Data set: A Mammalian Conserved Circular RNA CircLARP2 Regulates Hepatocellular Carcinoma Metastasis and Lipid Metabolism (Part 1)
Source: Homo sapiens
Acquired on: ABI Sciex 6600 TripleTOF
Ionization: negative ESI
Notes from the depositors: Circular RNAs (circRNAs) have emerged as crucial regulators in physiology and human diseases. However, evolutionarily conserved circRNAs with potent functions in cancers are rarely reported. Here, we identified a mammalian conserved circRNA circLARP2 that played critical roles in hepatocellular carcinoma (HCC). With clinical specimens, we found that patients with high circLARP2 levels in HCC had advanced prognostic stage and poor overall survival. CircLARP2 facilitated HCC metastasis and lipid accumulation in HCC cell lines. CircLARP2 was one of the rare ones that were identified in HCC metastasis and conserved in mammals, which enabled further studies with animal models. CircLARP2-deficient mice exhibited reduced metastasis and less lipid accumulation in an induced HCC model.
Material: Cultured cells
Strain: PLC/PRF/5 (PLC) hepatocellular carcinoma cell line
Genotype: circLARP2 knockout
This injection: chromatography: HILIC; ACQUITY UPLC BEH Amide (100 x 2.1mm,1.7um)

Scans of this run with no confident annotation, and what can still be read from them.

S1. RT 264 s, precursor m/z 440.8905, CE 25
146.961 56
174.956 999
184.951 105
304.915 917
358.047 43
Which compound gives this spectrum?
Likely inorganic or metal-containing ion. This scan alone may not settle the call. Estimated probability 0.78.

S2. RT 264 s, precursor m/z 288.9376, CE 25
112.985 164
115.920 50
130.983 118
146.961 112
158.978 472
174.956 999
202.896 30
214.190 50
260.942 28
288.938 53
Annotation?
Likely inorganic or metal-containing ion. Estimated probability 0.80.

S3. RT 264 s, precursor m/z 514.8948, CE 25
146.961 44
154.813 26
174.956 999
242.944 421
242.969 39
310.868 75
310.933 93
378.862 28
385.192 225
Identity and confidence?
Likely inorganic or metal-containing ion. Estimated probability 0.80.

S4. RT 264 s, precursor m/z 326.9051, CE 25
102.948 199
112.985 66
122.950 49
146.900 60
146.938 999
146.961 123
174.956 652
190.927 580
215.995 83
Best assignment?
Likely inorganic or metal-containing ion. Estimated probability 0.80.

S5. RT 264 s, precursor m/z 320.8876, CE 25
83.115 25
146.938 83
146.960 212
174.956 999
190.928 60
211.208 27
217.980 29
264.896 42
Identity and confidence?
Likely inorganic or metal-containing ion. Estimated probability 0.80.

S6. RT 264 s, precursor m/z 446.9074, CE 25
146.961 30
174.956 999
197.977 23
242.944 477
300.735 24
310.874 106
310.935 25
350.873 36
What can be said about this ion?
Likely inorganic or metal-containing ion. Estimated probability 0.80.

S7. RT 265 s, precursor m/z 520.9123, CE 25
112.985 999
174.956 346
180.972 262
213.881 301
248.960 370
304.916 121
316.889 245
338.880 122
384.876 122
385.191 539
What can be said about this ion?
Likely inorganic or metal-containing ion. Estimated probability 0.80.

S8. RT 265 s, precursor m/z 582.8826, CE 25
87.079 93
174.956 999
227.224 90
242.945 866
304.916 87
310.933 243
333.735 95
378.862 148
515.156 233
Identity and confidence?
Likely inorganic or metal-containing ion. Estimated probability 0.80.

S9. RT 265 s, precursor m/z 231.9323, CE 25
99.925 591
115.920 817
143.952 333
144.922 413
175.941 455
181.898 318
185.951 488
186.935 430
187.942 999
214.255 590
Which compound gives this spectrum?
Likely inorganic or metal-containing ion. Estimated probability 0.80.

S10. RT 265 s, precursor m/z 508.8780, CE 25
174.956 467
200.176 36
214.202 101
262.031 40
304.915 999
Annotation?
Likely inorganic or metal-containing ion. This scan alone may not settle the call. Estimated probability 0.78.

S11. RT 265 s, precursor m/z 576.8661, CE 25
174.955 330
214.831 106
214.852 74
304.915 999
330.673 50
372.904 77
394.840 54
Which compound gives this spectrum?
Likely inorganic or metal-containing ion. Estimated probability 0.80.

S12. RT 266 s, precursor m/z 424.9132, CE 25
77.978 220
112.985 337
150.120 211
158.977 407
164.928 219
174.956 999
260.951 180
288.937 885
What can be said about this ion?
Likely inorganic or metal-containing ion. Estimated probability 0.80.

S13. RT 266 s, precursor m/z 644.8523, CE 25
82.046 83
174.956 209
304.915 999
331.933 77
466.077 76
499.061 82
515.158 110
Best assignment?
Likely inorganic or metal-containing ion. This scan alone may not settle the call. Estimated probability 0.78.

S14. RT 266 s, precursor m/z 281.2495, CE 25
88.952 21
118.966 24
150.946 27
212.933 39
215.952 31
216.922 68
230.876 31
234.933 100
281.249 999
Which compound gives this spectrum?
Likely inorganic or metal-containing ion. Estimated probability 0.80.

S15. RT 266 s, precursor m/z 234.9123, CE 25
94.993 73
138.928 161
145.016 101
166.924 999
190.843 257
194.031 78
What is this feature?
Likely inorganic or metal-containing ion. Estimated probability 0.80.
